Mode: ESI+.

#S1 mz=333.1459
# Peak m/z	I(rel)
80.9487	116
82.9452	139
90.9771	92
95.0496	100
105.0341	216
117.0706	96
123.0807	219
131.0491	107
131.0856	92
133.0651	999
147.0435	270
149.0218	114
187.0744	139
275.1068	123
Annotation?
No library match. Ranked ion formulas (unconfirmed): C20H22NaO3+ 0.16. Fragments with one fitting formula: 131.0856 C10H11+, 131.0491 C9H7O+, 123.0807 C8H11O+, 117.0706 C9H9+, 95.0496 C6H7O+. Eluted at 580 s.

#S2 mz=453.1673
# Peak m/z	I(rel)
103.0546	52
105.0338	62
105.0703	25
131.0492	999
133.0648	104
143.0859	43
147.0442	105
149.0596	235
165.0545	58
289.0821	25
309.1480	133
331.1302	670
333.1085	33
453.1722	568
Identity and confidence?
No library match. No formula scored well. Fragments with one fitting formula: 133.0648 C9H9O+, 131.0492 C9H7O+, 103.0546 C8H7+. Eluted at 581 s.

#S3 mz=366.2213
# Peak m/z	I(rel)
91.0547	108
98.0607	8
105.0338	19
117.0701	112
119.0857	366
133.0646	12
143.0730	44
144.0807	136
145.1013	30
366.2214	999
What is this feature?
Best ion formula, uncertain: C27H28N+. Eluted at 582 s.
Assigned peaks: m/z 91.0547 C7H7+; m/z 117.0701 C9H9+; m/z 119.0857 C9H11+; m/z 143.0730 C10H9N+•; m/z 144.0807 C10H10N+; m/z 145.1013 C11H13+; m/z 366.2214 C27H28N+ precursor

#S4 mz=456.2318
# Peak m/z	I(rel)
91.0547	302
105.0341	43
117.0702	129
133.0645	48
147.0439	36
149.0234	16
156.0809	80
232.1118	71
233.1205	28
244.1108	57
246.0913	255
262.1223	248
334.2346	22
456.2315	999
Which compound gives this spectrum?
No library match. No formula scored well. Fragments with one fitting formula: 156.0809 C11H10N+, 149.0234 C8H5O3+, 117.0702 C9H9+, 91.0547 C7H7+. Eluted at 584 s.

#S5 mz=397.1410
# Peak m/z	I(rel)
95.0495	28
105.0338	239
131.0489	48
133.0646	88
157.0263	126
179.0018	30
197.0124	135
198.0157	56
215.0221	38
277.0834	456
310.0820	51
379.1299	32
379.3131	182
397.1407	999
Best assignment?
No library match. No formula scored well. Fragments with one fitting formula: 95.0495 C6H7O+. Eluted at 585 s.

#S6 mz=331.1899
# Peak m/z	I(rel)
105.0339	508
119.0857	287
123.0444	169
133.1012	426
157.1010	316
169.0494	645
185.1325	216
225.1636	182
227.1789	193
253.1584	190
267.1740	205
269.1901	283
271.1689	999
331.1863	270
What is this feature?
Ion formula C20H27O4+; adduct and structure open. Eluted at 588 s.
Assigned peaks: m/z 105.0339 C7H5O+; m/z 119.0857 C9H11+; m/z 123.0444 C7H7O2+; m/z 133.1012 C10H13+; m/z 157.1010 C12H13+; m/z 169.0494 C8H9O4+; m/z 185.1325 C14H17+; m/z 225.1636 C17H21+; m/z 269.1901 C19H25O+

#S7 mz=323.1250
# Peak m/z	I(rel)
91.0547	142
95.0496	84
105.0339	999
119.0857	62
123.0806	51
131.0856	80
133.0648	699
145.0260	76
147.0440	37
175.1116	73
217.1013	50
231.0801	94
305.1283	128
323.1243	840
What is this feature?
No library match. Ranked ion formulas (unconfirmed): C13H24O7P+ 0.66; C18H20NaO4+ 0.13. The first would be C13H23O7P as [M+H]+. If C13H24O7P+: peaks explained: 175.1116 C12H15O+, 145.0260 C2H10O5P+, 133.0648 C9H9O+, 131.0856 C10H11+, 123.0806 C8H11O+, 119.0857 C9H11+, 105.0339 C7H5O+, 95.0496 C6H7O+, 91.0547 C7H7+. Eluted at 589 s.

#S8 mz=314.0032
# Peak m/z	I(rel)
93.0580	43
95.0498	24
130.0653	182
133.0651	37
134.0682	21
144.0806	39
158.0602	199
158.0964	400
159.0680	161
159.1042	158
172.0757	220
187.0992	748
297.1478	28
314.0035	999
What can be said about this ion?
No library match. No formula scored well. Eluted at 589 s.

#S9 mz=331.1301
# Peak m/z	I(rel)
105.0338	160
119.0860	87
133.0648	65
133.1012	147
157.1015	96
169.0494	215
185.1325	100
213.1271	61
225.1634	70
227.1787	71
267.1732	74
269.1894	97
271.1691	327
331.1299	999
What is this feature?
Ion formula C20H20NaO3+; adduct and structure open. This ion alone may not settle the call. Eluted at 589 s.
Assigned peaks: m/z 105.0338 C7H5O+; m/z 119.0860 C9H11+; m/z 133.0648 C9H9O+; m/z 133.1012 C10H13+; m/z 157.1015 C12H13+; m/z 185.1325 C14H17+; m/z 213.1271 C15H17O+; m/z 331.1299 C20H20NaO3+ precursor

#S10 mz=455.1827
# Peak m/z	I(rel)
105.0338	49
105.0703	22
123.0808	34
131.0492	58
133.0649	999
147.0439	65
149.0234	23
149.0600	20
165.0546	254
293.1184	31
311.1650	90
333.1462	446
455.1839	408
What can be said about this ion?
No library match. No formula scored well. Fragments with one fitting formula: 133.0649 C9H9O+, 131.0492 C9H7O+. Eluted at 590 s.

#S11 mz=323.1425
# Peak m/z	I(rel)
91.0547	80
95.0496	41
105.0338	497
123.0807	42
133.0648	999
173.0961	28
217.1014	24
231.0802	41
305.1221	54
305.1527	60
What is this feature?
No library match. Ranked ion formulas (unconfirmed): C24H19O+ 0.85. If C24H19O+: fragments: 231.0802 C17H11O+, 133.0648 C9H9O+, 123.0807 C8H11O+, 105.0338 C7H5O+, 95.0496 C6H7O+, 91.0547 C7H7+. Eluted at 590 s.

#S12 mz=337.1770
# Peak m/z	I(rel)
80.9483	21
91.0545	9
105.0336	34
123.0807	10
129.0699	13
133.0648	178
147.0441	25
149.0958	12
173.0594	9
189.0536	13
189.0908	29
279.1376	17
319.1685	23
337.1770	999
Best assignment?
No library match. Ranked ion formulas (unconfirmed): C20H26NaO3+ 0.25. Mass differences fit H2O to 319.1685. Fragments with one fitting formula: 133.0648 C9H9O+, 129.0699 C10H9+, 123.0807 C8H11O+, 91.0545 C7H7+. Eluted at 591 s.

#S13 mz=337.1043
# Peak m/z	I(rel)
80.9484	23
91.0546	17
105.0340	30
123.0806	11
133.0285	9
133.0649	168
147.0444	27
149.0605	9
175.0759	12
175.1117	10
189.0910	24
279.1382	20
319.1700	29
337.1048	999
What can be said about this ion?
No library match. Ranked ion formulas (unconfirmed): C13H22O8P+ 0.45. Fragments with one fitting formula: 133.0649 C9H9O+, 123.0806 C8H11O+, 91.0546 C7H7+. Eluted at 591 s.

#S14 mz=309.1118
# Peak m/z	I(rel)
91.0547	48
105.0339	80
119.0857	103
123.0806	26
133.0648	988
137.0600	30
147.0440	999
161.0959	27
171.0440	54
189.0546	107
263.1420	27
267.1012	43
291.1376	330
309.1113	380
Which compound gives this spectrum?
[M+H]+ of C19H16O4, probably Bisdemethoxycurcumin, O=C(C=Cc1ccc(O)cc1)CC(=O)C=Cc1ccc(O)cc1. Eluted at 595 s.
Assigned peaks: m/z 91.0547 C7H7+ benzyl/tropylium; m/z 105.0339 C7H5O+; m/z 119.0857 C9H11+; m/z 133.0648 C9H9O+; m/z 147.0440 C9H7O2+ coumaroyl acylium; m/z 171.0440 C11H7O2+; m/z 189.0546 C11H9O3+; m/z 309.1113 C19H17O4+ precursor
Ranked candidates for C19H16O4 [M+H]+: Bisdemethoxycurcumin, O=C(C=Cc1ccc(O)cc1)CC(=O)C=Cc1ccc(O)cc1 0.77; 5-hydroxy-1,7-bis(2-hydroxyphenyl)hepta-1,4,6-trien-3-one, O=C(C=Cc1ccccc1O)C=C(O)C=Cc1ccccc1O 0.12; something else 0.11

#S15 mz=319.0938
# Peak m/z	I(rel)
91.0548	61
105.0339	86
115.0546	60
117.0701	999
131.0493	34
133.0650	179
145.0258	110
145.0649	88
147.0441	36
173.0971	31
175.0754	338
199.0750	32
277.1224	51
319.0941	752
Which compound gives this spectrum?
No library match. Ranked ion formulas (unconfirmed): C13H20O7P+ 0.74; C18H16NaO4+ 0.08. The first would be C13H19O7P as [M+H]+. If C13H20O7P+: fragments: 175.0754 C11H11O2+, 145.0649 C10H9O+, 145.0258 C2H10O5P+, 133.0650 C9H9O+, 117.0701 C9H9+, 115.0546 C9H7+, 105.0339 C7H5O+, 91.0548 C7H7+. Eluted at 595 s.

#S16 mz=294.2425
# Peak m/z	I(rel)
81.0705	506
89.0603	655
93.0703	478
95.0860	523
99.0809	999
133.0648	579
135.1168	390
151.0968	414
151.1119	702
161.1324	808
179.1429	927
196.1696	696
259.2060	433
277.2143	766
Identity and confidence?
A weak lead: FA 18:3;O amide, C18H31NO2, [M+H]+. Eluted at 596 s.
Assigned peaks: m/z 81.0705 C6H9+; m/z 93.0703 C7H9+; m/z 95.0860 C7H11+; m/z 99.0809 C6H11O+; m/z 133.0648 C9H9O+; m/z 135.1168 C10H15+; m/z 151.1119 C10H15O+; m/z 161.1324 C12H17+; m/z 179.1429 C12H19O+; m/z 196.1696 C12H22NO+; m/z 259.2060 C18H27O+

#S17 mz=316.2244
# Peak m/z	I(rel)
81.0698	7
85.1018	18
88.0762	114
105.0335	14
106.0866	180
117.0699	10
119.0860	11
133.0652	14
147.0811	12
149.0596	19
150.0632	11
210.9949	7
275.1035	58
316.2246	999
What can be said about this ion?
A weak lead: FA 18:3;O amide, C18H31NO2, [M+Na]+. This ion alone may not settle the call. Eluted at 596 s.
Assigned peaks: m/z 85.1018 C6H13+; m/z 88.0762 C4H10NO+; m/z 105.0335 C7H5O+; m/z 106.0866 C4H12NO2+; m/z 117.0699 C9H9+; m/z 119.0860 C9H11+; m/z 133.0652 C9H9O+; m/z 147.0811 C10H11O+; m/z 149.0596 C9H9O2+; m/z 316.2246 C18H31NNaO2+ precursor

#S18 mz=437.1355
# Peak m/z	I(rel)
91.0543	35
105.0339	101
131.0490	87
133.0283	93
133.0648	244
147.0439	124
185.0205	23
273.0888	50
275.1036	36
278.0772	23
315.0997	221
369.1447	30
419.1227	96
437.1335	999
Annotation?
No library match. No formula scored well. Fragments with one fitting formula: 133.0648 C9H9O+, 91.0543 C7H7+. Eluted at 598 s.

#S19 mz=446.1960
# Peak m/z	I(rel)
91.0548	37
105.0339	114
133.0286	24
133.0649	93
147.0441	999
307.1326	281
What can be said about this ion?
Best ion formula, uncertain: C27H28NO5+. Eluted at 600 s.
Assigned peaks: m/z 105.0339 C7H5O+; m/z 133.0649 C9H9O+; m/z 147.0441 C9H7O2+

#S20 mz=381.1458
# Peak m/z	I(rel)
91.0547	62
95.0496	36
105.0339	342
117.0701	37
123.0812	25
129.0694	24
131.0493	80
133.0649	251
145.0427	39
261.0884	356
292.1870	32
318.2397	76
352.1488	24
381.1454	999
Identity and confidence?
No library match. No formula scored well. Fragments with one fitting formula: 133.0649 C9H9O+, 123.0812 C8H11O+, 117.0701 C9H9+, 95.0496 C6H7O+, 91.0547 C7H7+. Eluted at 601 s.

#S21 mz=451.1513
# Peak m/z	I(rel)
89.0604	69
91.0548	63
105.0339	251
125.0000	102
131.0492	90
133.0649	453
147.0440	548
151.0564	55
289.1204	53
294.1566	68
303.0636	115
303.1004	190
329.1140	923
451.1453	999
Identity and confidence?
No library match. No formula scored well. Fragments with one fitting formula: 133.0649 C9H9O+, 131.0492 C9H7O+, 91.0548 C7H7+, 89.0604 C4H9O2+. Eluted at 601 s.

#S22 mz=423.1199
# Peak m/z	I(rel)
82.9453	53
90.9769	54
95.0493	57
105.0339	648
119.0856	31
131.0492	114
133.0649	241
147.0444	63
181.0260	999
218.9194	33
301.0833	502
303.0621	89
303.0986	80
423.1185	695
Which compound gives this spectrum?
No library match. No formula scored well. Fragments with one fitting formula: 133.0649 C9H9O+, 131.0492 C9H7O+, 95.0493 C6H7O+. Eluted at 602 s.

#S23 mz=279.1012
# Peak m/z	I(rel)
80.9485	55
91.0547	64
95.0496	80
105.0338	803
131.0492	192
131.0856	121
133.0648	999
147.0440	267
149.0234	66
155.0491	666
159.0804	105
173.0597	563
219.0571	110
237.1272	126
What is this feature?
Likely formula C18H14O3 ([M+H]+, ion C18H15O3+). Eluted at 602 s.
Assigned peaks: m/z 91.0547 C7H7+; m/z 95.0496 C6H7O+; m/z 105.0338 C7H5O+; m/z 131.0492 C9H7O+; m/z 131.0856 C10H11+; m/z 133.0648 C9H9O+; m/z 147.0440 C9H7O2+; m/z 149.0234 C8H5O3+; m/z 155.0491 C11H7O+; m/z 159.0804 C11H11O+; m/z 173.0597 C11H9O2+

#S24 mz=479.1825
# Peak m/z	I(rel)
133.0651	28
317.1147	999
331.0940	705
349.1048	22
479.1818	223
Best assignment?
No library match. No formula scored well. Eluted at 603 s.

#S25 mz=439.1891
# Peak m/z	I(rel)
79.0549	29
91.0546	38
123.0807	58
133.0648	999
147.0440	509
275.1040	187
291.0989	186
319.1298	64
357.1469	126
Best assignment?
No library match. Ranked ion formulas (unconfirmed): C21H31N2O6S+ 0.31. Fragments with one fitting formula: 133.0648 C9H9O+, 123.0807 C8H11O+. Eluted at 603 s.

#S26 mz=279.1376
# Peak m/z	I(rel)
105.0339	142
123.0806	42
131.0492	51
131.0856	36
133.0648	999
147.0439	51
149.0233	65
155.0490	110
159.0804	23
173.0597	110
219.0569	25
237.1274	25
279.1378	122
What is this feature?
Likely formula C19H18O2 ([M+H]+, ion C19H19O2+). Eluted at 603 s.
Assigned peaks: m/z 105.0339 C7H5O+; m/z 123.0806 C8H11O+; m/z 131.0492 C9H7O+; m/z 133.0648 C9H9O+; m/z 147.0439 C9H7O2+; m/z 155.0490 C11H7O+; m/z 173.0597 C11H9O2+; m/z 279.1378 C19H19O2+ precursor

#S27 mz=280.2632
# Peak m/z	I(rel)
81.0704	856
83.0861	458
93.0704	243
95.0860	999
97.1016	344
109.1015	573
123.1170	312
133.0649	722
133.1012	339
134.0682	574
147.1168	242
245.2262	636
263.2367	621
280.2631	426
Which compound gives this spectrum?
Likely the lipid FA 18:2 amide (C18H33NO, [M+H]+). Eluted at 605 s.
Assigned peaks: m/z 81.0704 C6H9+; m/z 83.0861 C6H11+; m/z 93.0704 C7H9+; m/z 95.0860 C7H11+; m/z 97.1016 C7H13+; m/z 109.1015 C8H13+; m/z 123.1170 C9H15+; m/z 133.1012 C10H13+; m/z 147.1168 C11H15+; m/z 245.2262 C18H29+; m/z 280.2631 C18H34NO+ precursor

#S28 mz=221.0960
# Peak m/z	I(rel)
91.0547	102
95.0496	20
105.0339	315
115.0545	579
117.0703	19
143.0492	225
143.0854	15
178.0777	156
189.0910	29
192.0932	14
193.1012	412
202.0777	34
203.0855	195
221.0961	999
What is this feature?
Likely formula C16H12O ([M+H]+, ion C16H13O+). Eluted at 607 s.
Assigned peaks: m/z 91.0547 C7H7+; m/z 105.0339 C7H5O+; m/z 115.0545 C9H7+; m/z 143.0492 C10H7O+; m/z 178.0777 C14H10+•; m/z 193.1012 C15H13+; m/z 203.0855 C16H11+; m/z 221.0961 C16H13O+ precursor
Ranked candidates for C16H12O [M+H]+: 2,5-diphenylfuran, c1ccc(-c2ccc(-c3ccccc3)o2)cc1 0.46; something else 0.54

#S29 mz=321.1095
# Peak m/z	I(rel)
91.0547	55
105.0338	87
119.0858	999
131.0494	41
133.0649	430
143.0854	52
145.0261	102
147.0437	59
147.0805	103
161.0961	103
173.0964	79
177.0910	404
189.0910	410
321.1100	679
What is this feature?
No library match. No formula scored well. Fragments with one fitting formula: 147.0805 C10H11O+, 133.0649 C9H9O+, 119.0858 C9H11+, 91.0547 C7H7+. Eluted at 608 s.

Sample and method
Source given for the study: environmental samples
Mass spectrometer: Q Exactive
Preparation in this study: XAD resin in situ extraction of marine sediment; methanol elution; LC-MS/MS on Q Exactive.
Extract: XAD resin in situ extraction
Material: marine sediment
Data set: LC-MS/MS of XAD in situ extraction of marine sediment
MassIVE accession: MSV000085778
